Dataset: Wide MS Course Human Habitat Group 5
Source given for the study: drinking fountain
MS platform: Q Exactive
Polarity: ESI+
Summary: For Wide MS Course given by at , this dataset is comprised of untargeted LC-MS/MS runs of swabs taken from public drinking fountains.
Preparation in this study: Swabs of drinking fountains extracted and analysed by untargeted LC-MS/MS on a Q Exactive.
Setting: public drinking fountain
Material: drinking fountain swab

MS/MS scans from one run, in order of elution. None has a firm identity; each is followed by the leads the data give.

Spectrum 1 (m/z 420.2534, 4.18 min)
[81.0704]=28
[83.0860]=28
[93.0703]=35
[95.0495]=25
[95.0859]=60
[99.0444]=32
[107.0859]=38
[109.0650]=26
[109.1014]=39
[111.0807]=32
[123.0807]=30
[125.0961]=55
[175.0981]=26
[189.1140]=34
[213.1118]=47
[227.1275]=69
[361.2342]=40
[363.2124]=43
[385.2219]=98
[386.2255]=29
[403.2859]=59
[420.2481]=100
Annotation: Low-mass fragments fit 111.0807 C7H11O+, 109.1014 C8H13+, 109.0650 C7H9O+, 107.0859 C8H11+, 99.0444 C5H7O2+, 95.0859 C7H11+, 95.0495 C6H7O+, 93.0703 C7H9+, 83.0860 C6H11+, 81.0704 C6H9+.

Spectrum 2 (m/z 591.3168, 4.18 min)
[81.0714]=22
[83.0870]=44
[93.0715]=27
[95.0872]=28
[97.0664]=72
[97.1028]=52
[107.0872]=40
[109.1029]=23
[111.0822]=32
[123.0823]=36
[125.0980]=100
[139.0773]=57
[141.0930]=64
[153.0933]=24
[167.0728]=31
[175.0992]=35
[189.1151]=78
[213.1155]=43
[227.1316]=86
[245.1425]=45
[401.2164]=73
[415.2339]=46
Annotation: Tentative composition C33H43N4O6+. This spectrum alone may not be enough to confirm it. Some main peaks are unassigned, so the spectrum may be mixed.

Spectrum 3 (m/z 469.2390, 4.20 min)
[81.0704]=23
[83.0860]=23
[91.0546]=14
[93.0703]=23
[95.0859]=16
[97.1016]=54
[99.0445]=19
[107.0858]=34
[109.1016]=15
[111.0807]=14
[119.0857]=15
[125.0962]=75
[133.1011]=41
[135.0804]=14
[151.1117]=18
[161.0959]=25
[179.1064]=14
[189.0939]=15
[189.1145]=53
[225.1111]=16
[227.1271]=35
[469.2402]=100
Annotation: Candidate ion formulas, none certain: C19H37N2O11+ 0.48. Low-mass fragments fit 151.1117 C10H15O+, 119.0857 C9H11+, 111.0807 C7H11O+, 109.1016 C8H13+, 107.0858 C8H11+, 99.0445 C5H7O2+, 97.1016 C7H13+, 95.0859 C7H11+, 93.0703 C7H9+, 91.0546 C7H7+, 83.0860 C6H11+, 81.0704 C6H9+. Possible markers: 91.0546 (benzyl or tropylium).

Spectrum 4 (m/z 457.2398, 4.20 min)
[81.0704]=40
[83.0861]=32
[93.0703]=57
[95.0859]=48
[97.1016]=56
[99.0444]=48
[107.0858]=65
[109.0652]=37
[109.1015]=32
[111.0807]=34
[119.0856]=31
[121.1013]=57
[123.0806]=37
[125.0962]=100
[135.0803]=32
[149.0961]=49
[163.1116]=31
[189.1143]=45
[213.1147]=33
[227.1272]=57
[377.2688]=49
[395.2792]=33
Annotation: Candidate ion formulas, none certain: C18H37N2O11+ 0.28. Low-mass fragments fit 163.1116 C11H15O+, 119.0856 C9H11+, 111.0807 C7H11O+, 109.1015 C8H13+, 109.0652 C7H9O+, 107.0858 C8H11+, 99.0444 C5H7O2+, 97.1016 C7H13+, 95.0859 C7H11+, 93.0703 C7H9+, 83.0861 C6H11+, 81.0704 C6H9+.

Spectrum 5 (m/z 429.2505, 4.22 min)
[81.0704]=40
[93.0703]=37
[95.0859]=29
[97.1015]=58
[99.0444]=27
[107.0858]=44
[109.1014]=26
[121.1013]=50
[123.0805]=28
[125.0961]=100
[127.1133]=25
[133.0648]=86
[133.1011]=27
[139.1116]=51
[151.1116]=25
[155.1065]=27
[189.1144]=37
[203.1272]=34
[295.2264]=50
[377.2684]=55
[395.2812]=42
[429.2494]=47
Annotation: Candidate ion formulas, none certain: C23H33N4O4+ 0.09. Low-mass fragments fit 155.1065 C9H15O2+, 151.1116 C10H15O+, 139.1116 C9H15O+, 109.1014 C8H13+, 107.0858 C8H11+, 99.0444 C5H7O2+, 97.1015 C7H13+, 95.0859 C7H11+, 93.0703 C7H9+, 81.0704 C6H9+.

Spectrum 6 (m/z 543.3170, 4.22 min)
[81.0704]=23 "C6H9+"
[93.0703]=22 "C7H9+"
[95.0859]=18 "C7H11+"
[97.0652]=79 "C6H9O+"
[97.1016]=52 "C7H13+"
[99.0444]=33 "C5H7O2+"
[107.0859]=49 "C8H11+"
[109.0650]=20 "C7H9O+"
[109.1014]=21 "C8H13+"
[111.0807]=27 "C7H11O+"
[123.0805]=21
[125.0962]=100
[127.1118]=24 "C8H15O+"
[139.0753]=43 "C8H11O2+"
[143.1066]=33 "C8H15O2+"
[149.0961]=20
[153.0910]=19
[155.1065]=19 "C9H15O2+"
[189.1120]=41 "C9H17O4+"
[227.1269]=22 "C12H19O4+"
[387.2374]=66 "C20H35O7+"
[388.2409]=23
Annotation: Tentative composition C28H47O10+. This scan alone may not settle the call.

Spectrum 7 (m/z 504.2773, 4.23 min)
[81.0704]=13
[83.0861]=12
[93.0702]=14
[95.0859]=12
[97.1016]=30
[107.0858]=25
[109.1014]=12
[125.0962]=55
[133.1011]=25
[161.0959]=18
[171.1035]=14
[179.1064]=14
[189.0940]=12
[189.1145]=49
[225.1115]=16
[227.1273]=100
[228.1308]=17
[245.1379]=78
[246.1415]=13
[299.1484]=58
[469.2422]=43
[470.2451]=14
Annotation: Precursor loses H2O + NH3 to 469.2422. Low-mass fragments fit 109.1014 C8H13+, 107.0858 C8H11+, 97.1016 C7H13+, 95.0859 C7H11+, 93.0702 C7H9+, 83.0861 C6H11+, 81.0704 C6H9+.

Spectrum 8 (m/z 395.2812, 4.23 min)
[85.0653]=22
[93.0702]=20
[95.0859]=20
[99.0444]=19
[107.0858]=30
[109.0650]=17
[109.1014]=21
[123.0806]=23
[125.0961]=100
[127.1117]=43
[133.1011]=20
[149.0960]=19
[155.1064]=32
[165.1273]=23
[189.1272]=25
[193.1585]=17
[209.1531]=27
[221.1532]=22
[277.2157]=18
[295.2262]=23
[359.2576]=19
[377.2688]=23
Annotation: Candidate ion formulas, none certain: C20H43O5S+ 0.09; C22H40N2O2P+ 0.08. Low-mass fragments fit 165.1273 C11H17O+, 155.1064 C9H15O2+, 127.1117 C8H15O+, 109.1014 C8H13+, 109.0650 C7H9O+, 107.0858 C8H11+, 99.0444 C5H7O2+, 95.0859 C7H11+, 93.0702 C7H9+, 85.0653 C5H9O+.

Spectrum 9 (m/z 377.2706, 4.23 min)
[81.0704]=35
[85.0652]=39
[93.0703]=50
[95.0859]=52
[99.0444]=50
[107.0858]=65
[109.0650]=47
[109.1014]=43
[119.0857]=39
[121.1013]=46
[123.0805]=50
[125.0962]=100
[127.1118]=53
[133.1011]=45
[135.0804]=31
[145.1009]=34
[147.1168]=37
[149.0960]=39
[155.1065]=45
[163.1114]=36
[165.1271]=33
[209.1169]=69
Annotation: Low-mass fragments fit 165.1271 C11H17O+, 163.1114 C11H15O+, 155.1065 C9H15O2+, 147.1168 C11H15+, 145.1009 C11H13+, 127.1118 C8H15O+, 119.0857 C9H11+, 109.1014 C8H13+, 109.0650 C7H9O+, 107.0858 C8H11+, 99.0444 C5H7O2+, 95.0859 C7H11+, 93.0703 C7H9+, 85.0652 C5H9O+, 81.0704 C6H9+.

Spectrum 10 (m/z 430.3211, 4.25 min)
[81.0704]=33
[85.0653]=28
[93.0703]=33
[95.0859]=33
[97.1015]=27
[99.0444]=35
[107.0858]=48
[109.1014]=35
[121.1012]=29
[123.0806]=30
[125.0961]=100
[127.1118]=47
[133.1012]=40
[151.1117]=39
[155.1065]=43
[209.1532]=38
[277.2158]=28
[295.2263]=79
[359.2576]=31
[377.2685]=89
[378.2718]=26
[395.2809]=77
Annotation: Low-mass fragments fit 155.1065 C9H15O2+, 151.1117 C10H15O+, 127.1118 C8H15O+, 109.1014 C8H13+, 107.0858 C8H11+, 99.0444 C5H7O2+, 97.1015 C7H13+, 95.0859 C7H11+, 93.0703 C7H9+, 85.0653 C5H9O+, 81.0704 C6H9+.

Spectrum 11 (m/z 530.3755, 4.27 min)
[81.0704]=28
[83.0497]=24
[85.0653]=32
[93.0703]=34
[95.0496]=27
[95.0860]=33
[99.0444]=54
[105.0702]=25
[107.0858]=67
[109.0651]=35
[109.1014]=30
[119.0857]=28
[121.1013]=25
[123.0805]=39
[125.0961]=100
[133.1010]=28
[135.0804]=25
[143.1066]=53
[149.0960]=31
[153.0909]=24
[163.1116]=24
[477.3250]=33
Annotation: Candidate ion formulas, none certain: C32H53NO3P+ 0.12. Low-mass fragments fit 163.1116 C11H15O+, 143.1066 C8H15O2+, 119.0857 C9H11+, 109.1014 C8H13+, 109.0651 C7H9O+, 107.0858 C8H11+, 105.0702 C8H9+, 99.0444 C5H7O2+, 95.0860 C7H11+, 95.0496 C6H7O+, 93.0703 C7H9+, 85.0653 C5H9O+, 83.0497 C5H7O+, 81.0704 C6H9+.

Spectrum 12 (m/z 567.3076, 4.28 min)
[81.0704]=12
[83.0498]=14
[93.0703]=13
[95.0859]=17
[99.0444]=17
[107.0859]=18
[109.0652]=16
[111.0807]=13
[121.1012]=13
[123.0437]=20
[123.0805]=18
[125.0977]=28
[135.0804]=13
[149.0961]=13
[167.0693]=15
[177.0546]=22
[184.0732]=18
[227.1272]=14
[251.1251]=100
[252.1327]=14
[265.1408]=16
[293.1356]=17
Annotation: Low-mass fragments fit 123.0437 C7H7O2+, 111.0807 C7H11O+, 109.0652 C7H9O+, 107.0859 C8H11+, 99.0444 C5H7O2+, 95.0859 C7H11+, 93.0703 C7H9+, 83.0498 C5H7O+, 81.0704 C6H9+.

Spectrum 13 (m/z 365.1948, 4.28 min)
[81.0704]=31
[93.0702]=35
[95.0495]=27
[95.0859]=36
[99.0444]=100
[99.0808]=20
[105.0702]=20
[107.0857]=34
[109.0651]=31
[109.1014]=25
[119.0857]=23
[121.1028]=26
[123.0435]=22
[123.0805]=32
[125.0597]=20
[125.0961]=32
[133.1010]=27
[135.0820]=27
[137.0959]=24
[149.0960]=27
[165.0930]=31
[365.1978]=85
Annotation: Candidate ion formulas, none certain: C20H29O6+ 0.47. Low-mass fragments fit 137.0959 C9H13O+, 125.0597 C7H9O2+, 119.0857 C9H11+, 109.1014 C8H13+, 109.0651 C7H9O+, 107.0857 C8H11+, 105.0702 C8H9+, 99.0808 C6H11O+, 99.0444 C5H7O2+, 95.0859 C7H11+, 95.0495 C6H7O+, 93.0702 C7H9+, 81.0704 C6H9+.

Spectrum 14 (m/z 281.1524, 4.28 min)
[81.0704]=9 "C6H9+"
[95.0495]=7 "C6H7O+"
[95.0859]=10 "C7H11+"
[105.0703]=7 "C8H9+"
[107.0494]=65 "C7H7O+"
[117.0701]=26 "C9H9+"
[119.0857]=7 "C9H11+"
[123.0442]=21 "C7H7O2+"
[131.0856]=9 "C10H11+"
[133.0648]=66 "C9H9O+"
[134.0681]=7
[147.0803]=24 "C10H11O+"
[171.1166]=10 "C13H15+"
[187.1116]=21 "C13H15O+ (loss of C6H6O)"
[197.0596]=15 "C13H9O2+ (loss of C6H12)"
[199.0753]=19 "C13H11O2+ (loss of C6H10)"
[211.0751]=100 "C14H11O2+ (loss of C5H10)"
[212.0785]=19
[213.0913]=17 "C14H13O2+ (loss of C5H8)"
[225.0908]=28 "C15H13O2+ (loss of C4H8)"
[239.1064]=15 "C16H15O2+ (loss of C3H6)"
[281.1529]=74 "C19H21O2+ precursor"
Annotation: Likely formula C19H20O2 ([M+H]+, ion C19H21O2+).
Structure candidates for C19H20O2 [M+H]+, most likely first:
46% Oc1ccc2cc1Oc1ccc(cc1)CCCC=CCC2
54% none of these

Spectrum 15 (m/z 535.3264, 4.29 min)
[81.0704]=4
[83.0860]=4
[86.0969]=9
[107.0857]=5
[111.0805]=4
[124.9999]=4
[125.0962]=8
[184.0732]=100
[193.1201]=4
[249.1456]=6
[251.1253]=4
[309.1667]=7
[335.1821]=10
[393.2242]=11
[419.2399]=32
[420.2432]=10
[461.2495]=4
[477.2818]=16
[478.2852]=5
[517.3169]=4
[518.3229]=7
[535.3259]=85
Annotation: Low-mass fragments fit 86.0969 C5H12N+.
